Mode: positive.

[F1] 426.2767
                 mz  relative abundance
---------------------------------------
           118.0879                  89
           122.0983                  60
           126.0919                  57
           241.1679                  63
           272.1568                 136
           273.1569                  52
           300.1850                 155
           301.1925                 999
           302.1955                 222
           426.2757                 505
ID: Fragments with one fitting formula: 122.0983 C8H12N+, 118.0879 C5H12NO2+. It comes off at 4.5 min.

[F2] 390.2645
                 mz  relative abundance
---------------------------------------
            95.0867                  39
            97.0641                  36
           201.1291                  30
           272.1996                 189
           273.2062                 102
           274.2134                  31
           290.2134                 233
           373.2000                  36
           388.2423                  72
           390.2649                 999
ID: Ion C23H36NO4+, likely [M+H]+ of C23H35NO4; structure open. Estimated probability 0.73. It comes off at 4.5 min.

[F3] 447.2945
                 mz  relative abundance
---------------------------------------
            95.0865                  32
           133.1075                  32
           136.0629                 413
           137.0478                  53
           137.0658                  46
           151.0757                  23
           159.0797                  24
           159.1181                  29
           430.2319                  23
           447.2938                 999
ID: Fragments with one fitting formula: 95.0865 C7H11+. It comes off at 4.6 min.

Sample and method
Species: Ceratotherium simum simum
Acquired on: maXis
Study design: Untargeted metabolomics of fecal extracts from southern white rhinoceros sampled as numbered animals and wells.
Material: feces
Method: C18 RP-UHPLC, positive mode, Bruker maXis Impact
Extract: methanol
Dataset: SD Zoo - TheWilds - Maxis
Repository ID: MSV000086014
